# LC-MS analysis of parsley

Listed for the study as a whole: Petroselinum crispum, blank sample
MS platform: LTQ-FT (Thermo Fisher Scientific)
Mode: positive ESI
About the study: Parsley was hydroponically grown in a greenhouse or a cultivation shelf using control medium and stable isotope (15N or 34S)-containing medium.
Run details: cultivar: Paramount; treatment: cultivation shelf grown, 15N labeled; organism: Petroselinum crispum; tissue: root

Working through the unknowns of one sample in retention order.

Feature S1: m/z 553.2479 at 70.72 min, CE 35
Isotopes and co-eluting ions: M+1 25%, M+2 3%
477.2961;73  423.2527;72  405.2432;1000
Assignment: Formula candidates: C29H37N4O5S+ 0.10. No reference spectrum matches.

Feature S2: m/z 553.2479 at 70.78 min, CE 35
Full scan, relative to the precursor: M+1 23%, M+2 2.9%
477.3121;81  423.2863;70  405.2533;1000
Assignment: Formula candidates: C29H37N4O5S+ 0.09. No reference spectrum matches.

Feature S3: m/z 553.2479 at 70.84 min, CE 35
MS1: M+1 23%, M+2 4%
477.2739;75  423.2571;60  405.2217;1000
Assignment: Formula candidates: C29H37N4O5S+ 0.10. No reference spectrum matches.

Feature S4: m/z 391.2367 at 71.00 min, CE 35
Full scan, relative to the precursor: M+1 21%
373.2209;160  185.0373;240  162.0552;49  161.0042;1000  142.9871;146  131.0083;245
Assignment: Formula candidates: C17H35N4O4S+ 0.21. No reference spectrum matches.

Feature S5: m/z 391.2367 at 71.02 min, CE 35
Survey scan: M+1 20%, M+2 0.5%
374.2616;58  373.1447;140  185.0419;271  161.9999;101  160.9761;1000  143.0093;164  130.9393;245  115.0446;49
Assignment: Formula candidates: C17H35N4O4S+ 0.29. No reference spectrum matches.

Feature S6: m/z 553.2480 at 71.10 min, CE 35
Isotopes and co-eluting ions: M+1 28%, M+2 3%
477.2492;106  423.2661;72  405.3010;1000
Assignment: Formula candidates: C29H37N4O5S+ 0.12. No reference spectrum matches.

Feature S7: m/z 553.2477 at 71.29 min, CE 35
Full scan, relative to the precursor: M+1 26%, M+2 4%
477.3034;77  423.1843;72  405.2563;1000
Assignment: Formula candidates: C28H43O7P2+ 0.63; C29H37N4O5S+ 0.10. Top candidate: [M+H]+ of C28H42O7P2. If C28H43O7P2+: peaks explained: 423.1843 C22H33O4P2+, 405.2563 C24H38O3P+. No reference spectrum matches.

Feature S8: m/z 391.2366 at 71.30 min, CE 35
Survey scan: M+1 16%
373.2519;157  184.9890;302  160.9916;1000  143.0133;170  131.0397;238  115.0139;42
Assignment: Formula candidates: C17H35N4O4S+ 0.32. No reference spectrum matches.

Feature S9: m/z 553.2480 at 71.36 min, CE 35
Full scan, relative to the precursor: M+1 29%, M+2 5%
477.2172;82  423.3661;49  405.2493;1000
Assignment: Formula candidates: C24H41O14+ 0.77. Top candidate: [M+H]+ of C24H40O14. If C24H41O14+: main product ions: 477.2172 C18H37O14+, 405.2493 C20H37O8+. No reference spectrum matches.

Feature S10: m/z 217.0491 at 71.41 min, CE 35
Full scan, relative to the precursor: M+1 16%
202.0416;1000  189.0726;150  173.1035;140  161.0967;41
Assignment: Tentative composition C12H9O4+. A better scan would help confirm this. Much of the strong signal is not assigned to this ion.

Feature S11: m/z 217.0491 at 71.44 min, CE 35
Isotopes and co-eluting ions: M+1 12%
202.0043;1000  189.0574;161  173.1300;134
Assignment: Tentative composition C12H9O4+. A better scan would help confirm this. Much of the strong signal is not assigned to this ion.

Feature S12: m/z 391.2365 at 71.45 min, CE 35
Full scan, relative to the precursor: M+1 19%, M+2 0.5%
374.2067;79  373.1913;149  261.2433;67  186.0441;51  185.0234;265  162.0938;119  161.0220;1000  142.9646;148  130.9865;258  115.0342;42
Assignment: Formula candidates: C17H35N4O4S+ 0.29. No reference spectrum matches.

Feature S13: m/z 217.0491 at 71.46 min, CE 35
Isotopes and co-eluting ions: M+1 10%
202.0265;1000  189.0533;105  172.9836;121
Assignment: Tentative composition C12H9O4+. A better scan would help confirm this.
Chance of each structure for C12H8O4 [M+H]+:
- 0.32 Bergapten, COc1c2ccoc2cc2oc(=O)ccc12
- 0.07 methoxsalen, COc1c2occc2cc2ccc(=O)oc12
- 0.61 none of these
Assigned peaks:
- 202.0265: C11H6O4+•

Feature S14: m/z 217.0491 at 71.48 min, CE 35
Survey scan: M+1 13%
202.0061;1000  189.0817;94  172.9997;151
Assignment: Tentative composition C12H9O4+. A better scan would help confirm this. Much of the strong signal is not assigned to this ion.

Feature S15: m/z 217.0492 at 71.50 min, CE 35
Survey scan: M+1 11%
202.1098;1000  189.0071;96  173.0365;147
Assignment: Tentative composition C12H9O4+. A better scan would help confirm this. Much of the strong signal is not assigned to this ion.

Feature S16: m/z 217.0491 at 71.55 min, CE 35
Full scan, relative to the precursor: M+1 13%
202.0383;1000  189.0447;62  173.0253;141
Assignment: Tentative composition C12H9O4+. A better scan would help confirm this. Much of the strong signal is not assigned to this ion.

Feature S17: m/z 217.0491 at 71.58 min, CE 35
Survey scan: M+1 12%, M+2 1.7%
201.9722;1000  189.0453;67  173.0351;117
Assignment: Tentative composition C12H9O4+. A better scan would help confirm this. Much of the strong signal is not assigned to this ion.

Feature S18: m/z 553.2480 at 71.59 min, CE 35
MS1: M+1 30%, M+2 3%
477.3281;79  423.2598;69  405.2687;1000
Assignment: Formula candidates: C32H36F3N2OS+ 0.50. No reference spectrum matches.

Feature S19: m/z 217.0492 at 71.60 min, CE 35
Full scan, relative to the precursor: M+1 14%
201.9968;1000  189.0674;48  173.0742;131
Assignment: Tentative composition C12H9O4+. A better scan would help confirm this. Much of the strong signal is not assigned to this ion.

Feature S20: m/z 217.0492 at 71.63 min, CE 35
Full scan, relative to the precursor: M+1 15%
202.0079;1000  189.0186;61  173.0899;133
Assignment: Tentative composition C12H9O4+. A better scan would help confirm this. Much of the strong signal is not assigned to this ion.

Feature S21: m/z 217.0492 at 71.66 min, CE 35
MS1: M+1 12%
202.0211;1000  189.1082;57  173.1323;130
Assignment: Tentative composition C12H9O4+. Much of the strong signal is not assigned to this ion.

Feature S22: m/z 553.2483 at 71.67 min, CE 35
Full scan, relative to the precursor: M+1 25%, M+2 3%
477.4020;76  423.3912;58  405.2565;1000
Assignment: Formula candidates: C32H36F3N2OS+ 0.44. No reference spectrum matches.
